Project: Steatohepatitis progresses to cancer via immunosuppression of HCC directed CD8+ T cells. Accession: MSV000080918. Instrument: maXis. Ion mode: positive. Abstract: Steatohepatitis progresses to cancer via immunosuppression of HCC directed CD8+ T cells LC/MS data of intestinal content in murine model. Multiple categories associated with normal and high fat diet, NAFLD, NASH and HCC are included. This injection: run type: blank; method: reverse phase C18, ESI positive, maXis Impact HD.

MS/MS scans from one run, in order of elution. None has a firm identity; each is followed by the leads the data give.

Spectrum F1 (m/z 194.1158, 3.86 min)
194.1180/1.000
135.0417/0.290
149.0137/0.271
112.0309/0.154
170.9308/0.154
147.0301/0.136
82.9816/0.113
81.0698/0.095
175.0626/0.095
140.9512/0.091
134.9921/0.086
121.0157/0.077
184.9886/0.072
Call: Neutral losses: C3H9N to 135.0417. Ion formula probably C11H16NO2+. This scan alone may not settle the call.

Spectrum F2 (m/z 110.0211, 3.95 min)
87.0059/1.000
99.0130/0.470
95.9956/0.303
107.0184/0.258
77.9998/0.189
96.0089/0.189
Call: Unassigned.

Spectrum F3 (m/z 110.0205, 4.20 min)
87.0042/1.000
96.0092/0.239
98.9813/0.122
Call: Probably not a sample metabolite as such: magnesium adduct ion, MgC2H7O2Na+. This scan alone may not settle the call. Estimated probability 0.80.

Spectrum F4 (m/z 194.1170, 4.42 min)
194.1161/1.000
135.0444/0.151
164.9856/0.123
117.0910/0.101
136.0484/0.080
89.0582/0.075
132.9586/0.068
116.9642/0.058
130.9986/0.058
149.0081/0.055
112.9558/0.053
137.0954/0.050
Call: Neutral losses: C3H9N to 135.0444. Ion formula probably C11H16NO2+. This scan alone may not settle the call.

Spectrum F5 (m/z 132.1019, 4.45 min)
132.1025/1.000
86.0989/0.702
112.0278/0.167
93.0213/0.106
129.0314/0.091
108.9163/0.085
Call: Ion formula C6H14NO2+; adduct and structure open.

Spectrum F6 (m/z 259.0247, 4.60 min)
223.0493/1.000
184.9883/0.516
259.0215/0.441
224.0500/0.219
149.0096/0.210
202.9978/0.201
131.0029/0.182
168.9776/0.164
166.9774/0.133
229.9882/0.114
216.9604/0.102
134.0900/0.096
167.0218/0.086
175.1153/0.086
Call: Likely metal adduct ion. Estimated probability 0.63.

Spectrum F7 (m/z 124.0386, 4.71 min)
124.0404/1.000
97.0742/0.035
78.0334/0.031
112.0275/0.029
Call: Neutral losses: CH2O2 to 78.0334. Ion formula C6H6NO2+; adduct and structure open. This scan alone may not settle the call.

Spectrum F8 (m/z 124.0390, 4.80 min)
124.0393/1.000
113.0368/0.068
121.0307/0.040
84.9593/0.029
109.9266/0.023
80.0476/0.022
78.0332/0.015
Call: Neutral losses: CH2O2 to 78.0332. Ion formula probably C6H6NO2+.

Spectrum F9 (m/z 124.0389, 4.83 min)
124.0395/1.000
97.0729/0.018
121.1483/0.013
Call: Ion formula probably C6H6NO2+. This scan alone may not settle the call.

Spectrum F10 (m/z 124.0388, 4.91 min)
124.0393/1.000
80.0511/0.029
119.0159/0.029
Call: [M+H]+ of C6H5NO2, probably nicotinic acid, O=C(O)c1cccnc1. Likely class: Pyridines and derivatives. This scan alone may not settle the call. Estimated probability 0.83.
Ranked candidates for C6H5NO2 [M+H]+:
  nicotinic acid, O=C(O)c1cccnc1 (0.83)
  other (0.17)

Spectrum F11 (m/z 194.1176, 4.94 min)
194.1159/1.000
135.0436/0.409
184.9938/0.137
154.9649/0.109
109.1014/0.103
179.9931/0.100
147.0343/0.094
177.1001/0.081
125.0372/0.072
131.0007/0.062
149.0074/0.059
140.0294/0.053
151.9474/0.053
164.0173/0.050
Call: Neutral losses: C3H9N to 135.0436. Ion formula probably C11H16NO2+.

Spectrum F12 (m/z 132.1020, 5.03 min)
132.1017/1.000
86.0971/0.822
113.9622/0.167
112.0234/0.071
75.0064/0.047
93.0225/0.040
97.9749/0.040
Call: Neutral losses: CH2O2 to 86.0971. Likely formula C6H13NO2 ([M+H]+, ion C6H14NO2+). Likely class: Carboxylic acids and derivatives. This scan alone may not settle the call. Estimated probability 0.92.
Ranked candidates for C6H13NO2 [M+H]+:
  Leucine, CC(C)CC(N)C(=O)O (0.41)
  Isoleucine, CCC(C)C(N)C(=O)O (0.09)
  other (0.50)

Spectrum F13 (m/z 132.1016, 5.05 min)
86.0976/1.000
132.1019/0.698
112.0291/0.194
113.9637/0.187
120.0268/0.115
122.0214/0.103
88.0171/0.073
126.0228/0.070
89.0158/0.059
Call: Likely formula C6H13NO2 ([M+H]+, ion C6H14NO2+). Likely class: Carboxylic acids and derivatives. This scan alone may not settle the call. Estimated probability 0.92.
Ranked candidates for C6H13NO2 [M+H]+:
  Isoleucine, CCC(C)C(N)C(=O)O (0.12)
  other (0.88)

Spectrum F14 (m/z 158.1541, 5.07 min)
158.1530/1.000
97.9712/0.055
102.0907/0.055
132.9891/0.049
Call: Neutral losses: C4H8 to 102.0907. Likely formula C9H19NO ([M+H]+, ion C9H20NO+).

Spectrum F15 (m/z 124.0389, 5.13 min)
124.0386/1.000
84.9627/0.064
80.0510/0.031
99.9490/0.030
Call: Ion formula C6H6NO2+; adduct and structure open. This scan alone may not settle the call.
